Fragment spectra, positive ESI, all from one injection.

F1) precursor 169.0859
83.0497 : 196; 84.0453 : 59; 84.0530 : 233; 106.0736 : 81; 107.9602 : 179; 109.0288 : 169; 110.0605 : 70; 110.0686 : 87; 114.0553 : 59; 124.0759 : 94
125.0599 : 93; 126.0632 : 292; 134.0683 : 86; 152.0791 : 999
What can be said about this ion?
C9H13O3+; most likely C9H12O3 as [M+H]+. No structure assigned. Much of the strong signal is not assigned to this ion. Observed at 7.3 min.

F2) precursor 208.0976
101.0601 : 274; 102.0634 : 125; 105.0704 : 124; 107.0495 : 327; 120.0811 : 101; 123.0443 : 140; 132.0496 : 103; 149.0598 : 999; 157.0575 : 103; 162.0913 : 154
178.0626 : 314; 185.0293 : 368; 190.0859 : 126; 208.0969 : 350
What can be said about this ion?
C11H14NO3+; most likely C11H13NO3 as [M+H]+. No structure assigned. This scan alone may not settle the call. Observed at 7.3 min.
Peaks: m/z 101.0601 C5H9O2+ loss of C6H5NO; m/z 105.0704 C8H9+ loss of C3H5NO3; m/z 107.0495 C7H7O+ loss of C4H7NO2; m/z 120.0811 C8H10N+ loss of C3H4O3; m/z 123.0443 C7H7O2+ loss of C4H7NO; m/z 149.0598 C9H9O2+ loss of C2H5NO; m/z 162.0913 C10H12NO+ loss of CH2O2; m/z 178.0626 C10H10O3+•; m/z 190.0859 C11H12NO2+ loss of H2O; m/z 208.0969 C11H14NO3+ precursor

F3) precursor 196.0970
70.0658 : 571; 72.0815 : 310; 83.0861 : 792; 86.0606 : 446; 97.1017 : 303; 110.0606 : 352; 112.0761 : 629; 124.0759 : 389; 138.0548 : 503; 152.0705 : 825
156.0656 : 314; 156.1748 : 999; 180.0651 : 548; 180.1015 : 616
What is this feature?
Ion formula probably C10H14NO3+. Observed at 7.3 min.
Peaks: m/z 70.0658 C4H8N+ loss of C6H6O3; m/z 72.0815 C4H10N+ loss of C6H4O3; m/z 83.0861 C6H11+ loss of C4H3NO3; m/z 86.0606 C4H8NO+ loss of C6H6O2; m/z 97.1017 C7H13+ loss of C3HNO3; m/z 110.0606 C6H8NO+ loss of C4H6O2; m/z 112.0761 C6H10NO+ loss of C4H4O2; m/z 124.0759 C7H10NO+ loss of C3H4O2; m/z 138.0548 C7H8NO2+ loss of C3H6O; m/z 152.0705 C8H10NO2+ loss of C2H4O; m/z 156.0656 C7H10NO3+ loss of C3H4; m/z 180.0651 C9H10NO3+ loss of CH4

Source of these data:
Study organism: Streptomyces
Instrument: Q Exactive
Genotype: wild type
Extract: methanol
Data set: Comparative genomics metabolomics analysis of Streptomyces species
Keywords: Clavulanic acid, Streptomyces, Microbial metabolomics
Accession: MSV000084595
